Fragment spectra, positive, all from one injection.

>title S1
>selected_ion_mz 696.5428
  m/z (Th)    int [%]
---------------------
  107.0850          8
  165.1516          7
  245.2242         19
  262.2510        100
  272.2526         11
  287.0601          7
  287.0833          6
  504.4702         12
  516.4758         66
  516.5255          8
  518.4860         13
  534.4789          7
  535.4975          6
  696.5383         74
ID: Composition C40H74NO8+; not identified further. RT = 889 s

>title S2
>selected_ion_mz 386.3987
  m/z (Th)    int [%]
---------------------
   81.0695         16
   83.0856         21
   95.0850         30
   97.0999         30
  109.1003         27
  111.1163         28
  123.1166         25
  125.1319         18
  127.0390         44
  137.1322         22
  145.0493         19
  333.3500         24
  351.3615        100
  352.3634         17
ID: Precursor loses H2O + NH3 to 351.3615. Tentative composition C24H52NO2+. Confidence 0.87. RT = 870 s

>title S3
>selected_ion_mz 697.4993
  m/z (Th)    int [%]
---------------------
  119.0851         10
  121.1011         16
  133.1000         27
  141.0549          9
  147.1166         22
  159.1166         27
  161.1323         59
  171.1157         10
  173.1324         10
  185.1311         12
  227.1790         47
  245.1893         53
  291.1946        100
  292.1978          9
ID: Small ions: 173.1324 C13H17+, 159.1166 C12H15+, 147.1166 C11H15+, 141.0549 C7H9O3+, 119.0851 C9H11+. RT = 878 s

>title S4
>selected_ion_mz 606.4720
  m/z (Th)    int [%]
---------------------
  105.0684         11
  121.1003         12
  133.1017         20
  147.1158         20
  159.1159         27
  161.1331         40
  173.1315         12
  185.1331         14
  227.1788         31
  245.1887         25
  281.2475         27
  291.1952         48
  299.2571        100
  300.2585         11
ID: Tentative composition C36H64NO6+. Confidence 0.80. RT = 855 s

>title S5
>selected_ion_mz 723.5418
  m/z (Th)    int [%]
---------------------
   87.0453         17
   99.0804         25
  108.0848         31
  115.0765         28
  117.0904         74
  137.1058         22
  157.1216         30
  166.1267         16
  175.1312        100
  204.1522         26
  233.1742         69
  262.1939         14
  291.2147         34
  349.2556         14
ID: Small ions: 99.0804 C6H11O+. RT = 876 s

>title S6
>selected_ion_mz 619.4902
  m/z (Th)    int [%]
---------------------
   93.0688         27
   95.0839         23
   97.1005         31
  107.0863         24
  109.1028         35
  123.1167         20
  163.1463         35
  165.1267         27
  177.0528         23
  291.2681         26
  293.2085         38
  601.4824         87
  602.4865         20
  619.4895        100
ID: Small ions: 165.1267 C11H17O+, 97.1005 C7H13+. RT = 893 s

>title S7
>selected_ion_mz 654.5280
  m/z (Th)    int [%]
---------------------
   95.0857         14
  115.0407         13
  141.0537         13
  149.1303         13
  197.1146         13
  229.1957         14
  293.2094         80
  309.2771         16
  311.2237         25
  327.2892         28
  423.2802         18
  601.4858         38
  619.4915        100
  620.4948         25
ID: Precursor loses H2O + NH3 to 619.4915. Small ions: 95.0857 C7H11+. RT = 903 s

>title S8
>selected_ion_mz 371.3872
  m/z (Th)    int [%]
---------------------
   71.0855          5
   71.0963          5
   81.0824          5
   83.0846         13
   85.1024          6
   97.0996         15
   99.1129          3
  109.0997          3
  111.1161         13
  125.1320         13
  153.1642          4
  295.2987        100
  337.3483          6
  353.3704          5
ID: Small ions: 125.1320 C9H17+, 111.1161 C8H15+, 71.0855 C5H11+. RT = 880 s

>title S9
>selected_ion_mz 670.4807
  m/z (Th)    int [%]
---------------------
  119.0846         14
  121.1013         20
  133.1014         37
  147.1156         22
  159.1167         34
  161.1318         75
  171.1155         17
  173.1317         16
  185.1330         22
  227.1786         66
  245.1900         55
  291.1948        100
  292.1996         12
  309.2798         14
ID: Small ions: 173.1317 C13H17+, 159.1167 C12H15+, 119.0846 C9H11+. RT = 904 s

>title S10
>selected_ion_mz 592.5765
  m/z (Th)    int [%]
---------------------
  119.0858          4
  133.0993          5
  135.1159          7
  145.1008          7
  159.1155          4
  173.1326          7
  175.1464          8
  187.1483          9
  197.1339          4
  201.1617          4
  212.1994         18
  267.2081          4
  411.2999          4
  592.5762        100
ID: Small ions: 173.1326 C13H17+, 145.1008 C11H13+, 119.0858 C9H11+. RT = 845 s

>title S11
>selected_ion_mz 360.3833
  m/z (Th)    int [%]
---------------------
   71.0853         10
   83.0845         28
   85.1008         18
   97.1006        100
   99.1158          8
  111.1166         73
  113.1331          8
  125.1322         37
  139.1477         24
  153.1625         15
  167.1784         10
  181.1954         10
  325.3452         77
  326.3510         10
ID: Precursor loses H2O + NH3 to 325.3452. Ion C22H50NO2+, likely [M+NH4]+ of C22H46O2; structure open. Confidence 0.87. RT = 858 s

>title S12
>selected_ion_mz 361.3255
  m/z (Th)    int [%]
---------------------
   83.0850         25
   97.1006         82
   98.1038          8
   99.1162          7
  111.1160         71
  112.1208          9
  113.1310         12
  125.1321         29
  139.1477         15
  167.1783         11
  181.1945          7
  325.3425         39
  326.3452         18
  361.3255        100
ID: Small ions: 139.1477 C10H19+, 125.1321 C9H17+, 111.1160 C8H15+, 97.1006 C7H13+, 83.0850 C6H11+. RT = 855 s

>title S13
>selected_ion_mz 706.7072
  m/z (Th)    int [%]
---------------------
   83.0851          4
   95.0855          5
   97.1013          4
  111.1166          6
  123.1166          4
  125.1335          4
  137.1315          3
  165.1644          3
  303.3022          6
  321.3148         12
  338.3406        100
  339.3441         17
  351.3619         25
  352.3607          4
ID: Tentative composition C46H92NO3+. Likely class: Sphingolipids. Confidence 0.61. RT = 870 s

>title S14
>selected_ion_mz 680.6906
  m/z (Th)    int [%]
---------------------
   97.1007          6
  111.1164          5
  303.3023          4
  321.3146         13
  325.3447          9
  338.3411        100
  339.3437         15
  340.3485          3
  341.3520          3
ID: Small ions: 97.1007 C7H13+. Formula candidates: C44H90NO3+ 0.81. RT = 853 s

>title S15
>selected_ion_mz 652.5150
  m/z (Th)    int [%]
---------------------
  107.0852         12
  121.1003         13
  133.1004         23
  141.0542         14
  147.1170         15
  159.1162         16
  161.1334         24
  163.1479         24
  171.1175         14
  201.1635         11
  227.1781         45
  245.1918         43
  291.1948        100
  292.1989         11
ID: Small ions: 163.1479 C12H19+, 159.1162 C12H15+, 147.1170 C11H15+, 141.0542 C7H9O3+, 107.0852 C8H11+. RT = 841 s

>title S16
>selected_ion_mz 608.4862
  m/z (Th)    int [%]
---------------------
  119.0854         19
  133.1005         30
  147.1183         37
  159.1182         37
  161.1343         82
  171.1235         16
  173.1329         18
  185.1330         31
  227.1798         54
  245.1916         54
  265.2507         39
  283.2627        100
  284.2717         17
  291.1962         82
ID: Tentative composition C34H67NNaO6+. Another ion of the same compound would help confirm this. Confidence 0.64. RT = 836 s

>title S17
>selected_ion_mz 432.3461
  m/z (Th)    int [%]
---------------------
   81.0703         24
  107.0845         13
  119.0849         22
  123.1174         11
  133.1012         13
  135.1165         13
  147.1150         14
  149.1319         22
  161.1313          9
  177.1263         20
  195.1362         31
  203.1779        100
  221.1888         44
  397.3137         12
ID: Ion C27H46NO3+, likely [M+NH4]+ of C27H42O3; structure open. A better scan would help confirm this. Confidence 0.87. RT = 865 s.
Structure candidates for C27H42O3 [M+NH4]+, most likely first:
[(Z)-octadec-9-enyl] (E)-3-(4-hydroxyphenyl)prop-2-enoate, CCCCCCCCC=CCCCCCCCCOC(=O)C=Cc1ccc(O)cc1 0.25
not listed 0.75

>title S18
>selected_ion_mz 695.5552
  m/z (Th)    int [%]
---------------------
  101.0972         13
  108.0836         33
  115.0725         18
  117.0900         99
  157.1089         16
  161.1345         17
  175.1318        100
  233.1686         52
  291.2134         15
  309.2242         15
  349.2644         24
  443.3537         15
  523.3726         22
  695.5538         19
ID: No annotation. RT = 834 s

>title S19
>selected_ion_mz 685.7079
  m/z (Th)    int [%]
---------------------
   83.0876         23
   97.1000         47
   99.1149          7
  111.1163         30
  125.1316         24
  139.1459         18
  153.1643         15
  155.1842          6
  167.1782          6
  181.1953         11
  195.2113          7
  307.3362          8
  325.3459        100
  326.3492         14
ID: Small ions: 125.1316 C9H17+, 111.1163 C8H15+. RT = 859 s

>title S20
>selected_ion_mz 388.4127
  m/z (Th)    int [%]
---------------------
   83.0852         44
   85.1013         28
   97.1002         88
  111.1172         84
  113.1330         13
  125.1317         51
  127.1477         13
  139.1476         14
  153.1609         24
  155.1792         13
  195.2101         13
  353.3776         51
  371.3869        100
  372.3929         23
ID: Precursor loses NH3 to 371.3869. Small ions: 139.1476 C10H19+, 125.1317 C9H17+, 111.1172 C8H15+, 85.1013 C6H13+, 83.0852 C6H11+. RT = 878 s

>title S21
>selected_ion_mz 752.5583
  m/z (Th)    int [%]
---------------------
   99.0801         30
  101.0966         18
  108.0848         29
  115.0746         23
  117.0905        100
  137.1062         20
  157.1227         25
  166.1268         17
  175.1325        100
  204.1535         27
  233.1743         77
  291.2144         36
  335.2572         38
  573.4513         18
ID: Tentative composition C43H79NO7P+. Confidence 0.58. RT = 902 s

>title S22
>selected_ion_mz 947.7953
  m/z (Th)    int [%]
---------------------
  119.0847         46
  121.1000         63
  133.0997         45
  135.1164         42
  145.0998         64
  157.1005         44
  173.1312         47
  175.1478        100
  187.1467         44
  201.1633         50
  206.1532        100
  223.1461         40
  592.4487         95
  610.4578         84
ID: Small ions: 157.1005 C12H13+, 119.0847 C9H11+. RT = 857 s

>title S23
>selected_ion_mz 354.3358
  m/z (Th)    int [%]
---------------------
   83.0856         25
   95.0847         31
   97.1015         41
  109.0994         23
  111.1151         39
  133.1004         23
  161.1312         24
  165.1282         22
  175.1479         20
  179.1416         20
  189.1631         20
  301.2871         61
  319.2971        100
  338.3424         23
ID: Precursor loses H2O + NH3 to 319.2971. Small ions: 97.1015 C7H13+, 95.0847 C7H11+, 83.0856 C6H11+. RT = 886 s

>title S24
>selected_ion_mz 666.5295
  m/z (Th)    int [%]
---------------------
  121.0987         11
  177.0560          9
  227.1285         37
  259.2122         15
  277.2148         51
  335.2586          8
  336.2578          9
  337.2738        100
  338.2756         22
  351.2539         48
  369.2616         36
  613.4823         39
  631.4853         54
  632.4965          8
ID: Tentative composition C39H72NO7+. Confidence 0.69. RT = 879 s

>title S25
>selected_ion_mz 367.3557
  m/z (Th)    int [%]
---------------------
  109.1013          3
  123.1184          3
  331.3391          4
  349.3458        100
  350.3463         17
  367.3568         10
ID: Precursor loses H2O to 349.3458. Ion C24H47O2+, likely [M+H]+ of C24H46O2; structure open. Confidence 0.83. RT = 876 s

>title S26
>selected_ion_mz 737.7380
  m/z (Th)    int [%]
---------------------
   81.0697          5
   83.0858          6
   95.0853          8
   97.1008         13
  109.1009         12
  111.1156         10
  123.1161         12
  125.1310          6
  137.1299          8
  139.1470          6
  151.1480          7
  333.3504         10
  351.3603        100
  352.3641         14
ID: Tentative composition C48H97O4+. Confidence 0.85. RT = 869 s

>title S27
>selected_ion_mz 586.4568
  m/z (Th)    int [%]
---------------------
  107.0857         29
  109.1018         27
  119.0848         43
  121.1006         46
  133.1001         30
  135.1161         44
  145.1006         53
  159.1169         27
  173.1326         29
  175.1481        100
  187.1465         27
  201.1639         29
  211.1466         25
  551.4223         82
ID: Small ions: 173.1326 C13H17+, 159.1169 C12H15+, 145.1006 C11H13+, 119.0848 C9H11+, 107.0857 C8H11+. RT = 869 s

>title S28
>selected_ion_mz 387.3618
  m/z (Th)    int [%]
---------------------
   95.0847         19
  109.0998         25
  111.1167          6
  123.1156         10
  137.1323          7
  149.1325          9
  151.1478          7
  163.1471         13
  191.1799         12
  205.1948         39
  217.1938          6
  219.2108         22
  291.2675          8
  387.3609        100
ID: Small ions: 163.1471 C12H19+, 151.1478 C11H19+, 137.1323 C10H17+, 111.1167 C8H15+, 95.0847 C7H11+. RT = 898 s

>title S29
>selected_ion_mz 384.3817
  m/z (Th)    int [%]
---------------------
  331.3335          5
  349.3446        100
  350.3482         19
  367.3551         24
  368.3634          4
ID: Precursor loses NH3 to 367.3551, H2O + NH3 to 349.3446. Tentative composition C24H50NO2+. Another ion of the same compound would help confirm this. Confidence 0.57. RT = 877 s

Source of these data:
Species: Euphorbia hirta
MS platform: Maxis II q-TOF
Preparation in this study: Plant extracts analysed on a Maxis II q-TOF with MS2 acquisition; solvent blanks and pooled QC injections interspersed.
Project: Various plant parts
